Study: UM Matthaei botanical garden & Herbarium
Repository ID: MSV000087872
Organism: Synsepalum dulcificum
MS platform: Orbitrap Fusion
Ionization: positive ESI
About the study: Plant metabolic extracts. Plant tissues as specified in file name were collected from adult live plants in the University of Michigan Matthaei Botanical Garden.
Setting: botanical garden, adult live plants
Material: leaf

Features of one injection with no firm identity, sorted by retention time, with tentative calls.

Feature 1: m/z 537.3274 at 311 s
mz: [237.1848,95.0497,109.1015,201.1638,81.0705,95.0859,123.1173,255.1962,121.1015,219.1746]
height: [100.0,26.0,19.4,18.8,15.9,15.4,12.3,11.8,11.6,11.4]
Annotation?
Ion formula probably C26H49O11+. Confidence 0.69.

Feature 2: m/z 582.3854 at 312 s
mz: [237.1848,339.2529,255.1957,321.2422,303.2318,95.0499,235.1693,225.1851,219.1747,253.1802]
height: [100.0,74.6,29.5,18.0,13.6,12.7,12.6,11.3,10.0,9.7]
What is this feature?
No annotation.

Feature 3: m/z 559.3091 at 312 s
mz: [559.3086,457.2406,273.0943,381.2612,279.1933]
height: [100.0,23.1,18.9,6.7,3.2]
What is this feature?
Ion formula probably C26H48NaO11+. This scan alone may not settle the call. Confidence 0.69.

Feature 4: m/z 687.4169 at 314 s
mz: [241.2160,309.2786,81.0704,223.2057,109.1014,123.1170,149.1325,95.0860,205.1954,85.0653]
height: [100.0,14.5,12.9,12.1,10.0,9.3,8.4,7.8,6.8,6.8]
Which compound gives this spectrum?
Fragments with one fitting formula: 123.1170 C9H15+, 109.1014 C8H13+, 81.0704 C6H9+. Ranked ion formulas (unconfirmed): C45H55N2O4+ 0.15.

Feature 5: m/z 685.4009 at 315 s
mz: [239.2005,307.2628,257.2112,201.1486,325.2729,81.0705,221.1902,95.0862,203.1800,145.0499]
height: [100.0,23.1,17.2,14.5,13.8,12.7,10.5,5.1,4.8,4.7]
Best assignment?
Ranked ion formulas (unconfirmed): C32H61O15+ 0.84; C45H53N2O4+ 0.09. If right, neutral C32H60O15, [M+H]+. Under C32H61O15+: fragments: 325.2729 C20H37O3+, 307.2628 C20H35O2+, 257.2112 C15H29O3+, 239.2005 C15H27O2+, 201.1486 C11H21O3+, 81.0705 C6H9+.

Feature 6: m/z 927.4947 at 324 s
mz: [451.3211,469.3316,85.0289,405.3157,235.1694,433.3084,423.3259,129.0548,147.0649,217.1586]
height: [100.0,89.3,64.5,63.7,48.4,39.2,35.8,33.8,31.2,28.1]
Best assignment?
Fragment formulas: 469.3316 C30H45O4+, 451.3211 C30H43O3+. Ion formula probably C47H75O18+. Confidence 0.76.

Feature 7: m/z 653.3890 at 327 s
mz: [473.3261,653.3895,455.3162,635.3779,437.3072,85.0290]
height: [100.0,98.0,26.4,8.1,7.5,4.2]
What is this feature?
Mass differences fit C6H12O6 to 473.3261. Peaks explained: 635.3779 C35H55O10+, 473.3261 C29H45O5+, 455.3162 C29H43O4+. Ion formula probably C35H57O11+. Confidence 0.74.

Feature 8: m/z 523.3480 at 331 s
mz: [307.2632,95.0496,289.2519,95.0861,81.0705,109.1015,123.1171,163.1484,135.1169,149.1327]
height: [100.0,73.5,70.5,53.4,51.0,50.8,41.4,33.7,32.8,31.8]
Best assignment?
Fragments with one fitting formula: 95.0861 C7H11+, 95.0496 C6H7O+, 81.0705 C6H9+.

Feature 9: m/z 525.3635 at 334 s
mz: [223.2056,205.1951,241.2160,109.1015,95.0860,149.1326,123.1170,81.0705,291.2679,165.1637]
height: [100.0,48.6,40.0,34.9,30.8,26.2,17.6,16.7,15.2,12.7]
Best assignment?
Ion formula probably C26H53O10+. Confidence 0.68.

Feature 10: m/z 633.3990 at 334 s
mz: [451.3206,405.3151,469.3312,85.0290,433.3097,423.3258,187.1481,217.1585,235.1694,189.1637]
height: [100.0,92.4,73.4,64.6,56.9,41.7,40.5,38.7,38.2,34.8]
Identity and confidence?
Peaks explained: 469.3312 C30H45O4+, 451.3206 C30H43O3+, 405.3151 C29H41O+, 85.0290 C4H5O2+. Likely formula C36H56O9 ([M+H]+, ion C36H57O9+). Confidence 0.76.

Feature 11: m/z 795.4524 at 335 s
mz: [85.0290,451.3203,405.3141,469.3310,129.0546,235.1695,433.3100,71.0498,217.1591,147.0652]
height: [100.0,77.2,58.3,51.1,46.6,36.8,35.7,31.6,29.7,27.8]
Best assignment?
Assigned ions: 451.3203 C30H43O3+, 85.0290 C4H5O2+. Likely formula C42H66O14 ([M+H]+, ion C42H67O14+). Confidence 0.90.

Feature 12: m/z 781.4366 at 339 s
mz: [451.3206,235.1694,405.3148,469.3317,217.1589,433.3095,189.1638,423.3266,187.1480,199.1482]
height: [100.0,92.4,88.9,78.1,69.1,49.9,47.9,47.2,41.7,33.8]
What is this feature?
Main product ions: 469.3317 C30H45O4+, 451.3206 C30H43O3+, 433.3095 C30H41O2+, 405.3148 C29H41O+, 235.1694 C15H23O2+, 217.1589 C15H21O+. Likely formula C41H64O14 ([M+H]+, ion C41H65O14+). Likely class: Prenol lipids. Confidence 0.80.

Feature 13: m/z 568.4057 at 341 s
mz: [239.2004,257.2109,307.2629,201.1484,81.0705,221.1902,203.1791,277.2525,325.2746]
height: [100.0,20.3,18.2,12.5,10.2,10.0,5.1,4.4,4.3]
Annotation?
Ranked ion formulas (unconfirmed): C28H58NO10+ 0.62. If right, neutral C28H54O10, [M+NH4]+. Under C28H58NO10+: fragment formulas: 307.2629 C20H35O2+, 257.2109 C15H29O3+, 239.2004 C15H27O2+.

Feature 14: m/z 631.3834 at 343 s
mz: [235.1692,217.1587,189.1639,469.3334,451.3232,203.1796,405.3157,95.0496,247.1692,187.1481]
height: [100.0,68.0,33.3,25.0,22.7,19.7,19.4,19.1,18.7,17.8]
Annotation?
Main product ions: 469.3334 C30H45O4+, 405.3157 C29H41O+, 235.1692 C15H23O2+, 217.1587 C15H21O+, 203.1796 C15H23+, 189.1639 C14H21+. Ion formula probably C36H55O9+. Confidence 0.78.

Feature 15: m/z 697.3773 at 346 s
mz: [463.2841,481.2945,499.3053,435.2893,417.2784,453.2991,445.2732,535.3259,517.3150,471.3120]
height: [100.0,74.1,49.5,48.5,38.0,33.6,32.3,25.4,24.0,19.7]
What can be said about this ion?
Mass differences fit C6H10O5 to 535.3259, C6H12O6 to 517.3150. Ion formula probably C36H57O13+. This scan alone may not settle the call. Some main peaks are unassigned, so the spectrum may be mixed.

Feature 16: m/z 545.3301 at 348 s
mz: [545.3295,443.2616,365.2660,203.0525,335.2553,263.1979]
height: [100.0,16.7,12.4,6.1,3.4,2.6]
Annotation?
Mass differences fit C6H12O6 to 365.2660. Ranked ion formulas (unconfirmed): C26H50NaO10+ 0.56. If right, neutral C26H50O10, [M+Na]+. Under C26H50NaO10+: fragments: 443.2616 C21H40NaO8+, 365.2660 C20H38NaO4+, 335.2553 C19H36NaO3+, 203.0525 C6H12NaO6+.

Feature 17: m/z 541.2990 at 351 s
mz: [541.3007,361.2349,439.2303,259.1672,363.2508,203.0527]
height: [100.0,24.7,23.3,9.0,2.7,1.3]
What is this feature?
Mass differences fit C6H12O6 to 361.2349. Ranked ion formulas (unconfirmed): C26H46NaO10+ 0.54. If right, neutral C26H46O10, [M+Na]+. Under C26H46NaO10+: main product ions: 439.2303 C21H36NaO8+, 363.2508 C20H36NaO4+, 361.2349 C20H34NaO4+, 259.1672 C15H24NaO2+.

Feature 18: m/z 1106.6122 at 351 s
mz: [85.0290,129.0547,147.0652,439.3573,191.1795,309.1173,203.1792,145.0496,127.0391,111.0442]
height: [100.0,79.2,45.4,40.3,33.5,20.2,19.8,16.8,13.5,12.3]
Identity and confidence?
Main product ions: 129.0547 C6H9O3+, 85.0290 C4H5O2+. [M+NH4]+ of C54H88O22; a weak lead is CC1OC(OC2C(OC3C(OC4CCC5(C)C(CCC6(C)C5CC=C5C7CC(C)(C)CC(O)C7(C)CCC56C)C4(C)C)OC(C(=O)O)C(O)C3O)OC(CO)C(O)C2OC2OC(CO)C(O)C(O)C2O)C(O)C(O)C1O or something close to it. Likely class: Prenol lipids. Confidence 0.52.

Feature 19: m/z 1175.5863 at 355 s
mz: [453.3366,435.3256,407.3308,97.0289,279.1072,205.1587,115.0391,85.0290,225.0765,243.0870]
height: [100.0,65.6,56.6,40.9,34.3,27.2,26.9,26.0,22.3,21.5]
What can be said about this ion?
Fragment formulas: 453.3366 C30H45O3+, 435.3256 C30H43O2+. [M+H-H2O]+ of C57H92O26; a weak lead is CC1OC(OC2C(OC(=O)C34CCC(C)(C)CC3C3=CCC5C6(C)CC(O)C(OC7OC(CO)C(O)C(O)C7O)C(C)(CO)C6CCC5(C)C3(C)CC4)OCC(O)C2OC2OCC(O)C(O)C2O)C(O)C(O)C1OC1OCC(O)C(O)C1O or something close to it. Likely class: Prenol lipids. Confidence 0.52.

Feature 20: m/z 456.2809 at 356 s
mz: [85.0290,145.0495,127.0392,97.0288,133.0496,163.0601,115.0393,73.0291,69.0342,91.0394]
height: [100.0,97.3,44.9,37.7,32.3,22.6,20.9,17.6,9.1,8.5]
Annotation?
[M+NH4]+ of C20H38O10; a weak lead is CCCCCCCCOC1OC(COC2OC(C)C(O)C(O)C2O)C(O)C(O)C1O or something close to it. Likely class: Fatty Acyls. Confidence 0.52.

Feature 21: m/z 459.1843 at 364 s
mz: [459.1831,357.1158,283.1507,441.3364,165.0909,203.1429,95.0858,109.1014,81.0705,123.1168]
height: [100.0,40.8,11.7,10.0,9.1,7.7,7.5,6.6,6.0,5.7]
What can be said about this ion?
Likely formula C19H32O11 ([M+Na]+, ion C19H32NaO11+). This scan alone may not settle the call. Confidence 0.89.

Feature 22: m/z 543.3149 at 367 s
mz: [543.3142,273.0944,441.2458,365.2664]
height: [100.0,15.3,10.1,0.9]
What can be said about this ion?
Assigned ions: 441.2458 C21H38NaO8+, 273.0944 C10H18NaO7+. Ion formula probably C26H48NaO10+. Confidence 0.78.

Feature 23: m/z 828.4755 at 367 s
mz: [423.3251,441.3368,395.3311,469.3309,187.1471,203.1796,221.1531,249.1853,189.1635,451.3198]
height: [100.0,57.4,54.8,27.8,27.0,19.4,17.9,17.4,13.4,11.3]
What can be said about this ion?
Peaks explained: 441.3368 C29H45O3+, 423.3251 C29H43O2+. [M+NH4]+ of C42H66O15; a weak lead is Dianoside A, CC1(C)CCC2(C(=O)OC3OC(CO)C(O)C(O)C3O)CCC3(C)C(=CCC4C5(C)CCC(OC6OC(CO)C(O)C(O)C6O)C(C)(C(=O)O)C5CCC43C)C2C1 or something close to it. Confidence 0.52.

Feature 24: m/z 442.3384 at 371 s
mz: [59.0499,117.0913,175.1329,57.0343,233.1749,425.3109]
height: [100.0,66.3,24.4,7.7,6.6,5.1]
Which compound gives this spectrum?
Fragment formulas: 175.1329 C9H19O3+, 117.0913 C6H13O2+, 59.0499 C3H7O+, 57.0343 C3H5O+. [M+NH4]+ of C21H44O8, probably PPG (7), CC(O)COC(C)COC(C)COC(C)COC(C)COC(C)COC(C)CO. Likely class: Organooxygen compounds. Confidence 0.86.
Structure candidates for C21H44O8 [M+NH4]+, most likely first: PPG (7), CC(O)COC(C)COC(C)COC(C)COC(C)COC(C)COC(C)CO: 0.86 | CC(O)COCC(C)OCC(C)OCC(C)OCC(C)OCC(C)OCC(C)O: 0.03 | none of these: 0.11

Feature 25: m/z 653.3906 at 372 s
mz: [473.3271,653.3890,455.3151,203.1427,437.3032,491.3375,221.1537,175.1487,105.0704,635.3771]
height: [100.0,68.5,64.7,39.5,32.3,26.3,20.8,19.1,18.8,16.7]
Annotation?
Mass differences fit C6H10O5 to 491.3375, C6H12O6 to 473.3271. Main product ions: 491.3375 C29H47O6+, 473.3271 C29H45O5+, 455.3151 C29H43O4+, 203.1427 C14H19O+. Likely formula C35H56O11 ([M+H]+, ion C35H57O11+). Confidence 0.82.

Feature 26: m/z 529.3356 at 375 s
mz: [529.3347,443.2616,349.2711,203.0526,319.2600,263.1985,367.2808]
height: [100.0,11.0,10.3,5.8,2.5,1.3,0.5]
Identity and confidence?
Mass differences fit C6H12O6 to 349.2711. Assigned ions: 443.2616 C21H40NaO8+, 349.2711 C20H38NaO3+, 319.2600 C19H36NaO2+, 203.0526 C6H12NaO6+. Ion formula probably C26H50NaO9+. Confidence 0.81.

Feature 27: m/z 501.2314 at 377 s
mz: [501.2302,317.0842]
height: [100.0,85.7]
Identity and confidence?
Ion formula probably C22H38NaO11+. Confidence 0.71.

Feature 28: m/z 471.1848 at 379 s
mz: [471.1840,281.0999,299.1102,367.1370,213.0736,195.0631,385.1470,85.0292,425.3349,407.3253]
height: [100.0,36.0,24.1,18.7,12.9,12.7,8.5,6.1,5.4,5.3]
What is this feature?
[M+Na]+ of C20H32O11, probably CC(O)CC(=O)OC(C)CC(=O)OC(C)CC(=O)OC(C)CC(=O)OC(C)CC(=O)O. Likely class: Carboxylic acids and derivatives. Confidence 0.75.
Structure candidates for C20H32O11 [M+Na]+, most likely first: CC(O)CC(=O)OC(C)CC(=O)OC(C)CC(=O)OC(C)CC(=O)OC(C)CC(=O)O: 0.75 | none of these: 0.25

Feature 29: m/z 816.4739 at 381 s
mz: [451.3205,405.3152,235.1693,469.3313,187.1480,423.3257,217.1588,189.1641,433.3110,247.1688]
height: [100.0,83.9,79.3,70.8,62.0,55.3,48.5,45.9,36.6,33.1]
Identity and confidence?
Main product ions: 469.3313 C30H45O4+, 405.3152 C29H41O+, 235.1693 C15H23O2+. Likely formula C41H66O15 ([M+NH4]+, ion C41H70NO15+). Likely class: Prenol lipids. Confidence 1.00.

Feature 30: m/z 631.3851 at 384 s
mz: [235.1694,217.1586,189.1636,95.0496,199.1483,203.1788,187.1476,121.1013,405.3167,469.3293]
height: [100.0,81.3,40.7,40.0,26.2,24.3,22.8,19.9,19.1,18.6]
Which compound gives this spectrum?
Fragment formulas: 235.1694 C15H23O2+, 217.1586 C15H21O+, 189.1636 C14H21+. Ion formula probably C36H55O9+. Confidence 0.78.

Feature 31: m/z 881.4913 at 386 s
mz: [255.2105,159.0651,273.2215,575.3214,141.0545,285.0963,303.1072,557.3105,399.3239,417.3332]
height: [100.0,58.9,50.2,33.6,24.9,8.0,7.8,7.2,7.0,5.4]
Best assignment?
Ion formula probably C46H73O16+. This scan alone may not settle the call. Confidence 0.83.

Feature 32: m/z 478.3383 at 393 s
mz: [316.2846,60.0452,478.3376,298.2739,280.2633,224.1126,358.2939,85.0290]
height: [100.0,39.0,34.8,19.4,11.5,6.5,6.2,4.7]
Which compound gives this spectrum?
Mass differences fit C6H10O5 to 316.2846, C6H12O6 to 298.2739. Fragment formulas: 316.2846 C18H38NO3+, 298.2739 C18H36NO2+, 60.0452 C2H6NO+. A weak lead: HexCer 18:0;O2, C24H47NO8, [M+H]+. Confidence 0.62.

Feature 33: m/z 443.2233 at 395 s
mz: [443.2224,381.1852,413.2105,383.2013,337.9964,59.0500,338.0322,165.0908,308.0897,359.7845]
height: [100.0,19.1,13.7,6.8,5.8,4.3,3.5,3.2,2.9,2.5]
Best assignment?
Mass differences fit C2H4O2 to 383.2013. Ion formula probably C16H32N6NaO7+.

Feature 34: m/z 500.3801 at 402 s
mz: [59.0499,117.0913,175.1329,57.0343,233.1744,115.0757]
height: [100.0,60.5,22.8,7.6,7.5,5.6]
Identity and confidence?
Peaks explained: 117.0913 C6H13O2+, 59.0499 C3H7O+. [M+NH4]+ of C24H50O9, probably PPG (8), CC(O)COC(C)COC(C)COC(C)COC(C)COC(C)COC(C)COC(C)CO. Likely class: Organooxygen compounds. Confidence 0.72.
Structure candidates for C24H50O9 [M+NH4]+, most likely first: PPG (8), CC(O)COC(C)COC(C)COC(C)COC(C)COC(C)COC(C)COC(C)CO: 0.72 | CC(O)COC(C)COC(C)COC(C)COCC(C)OCC(C)OCC(C)OCC(C)O: 0.06 | none of these: 0.22
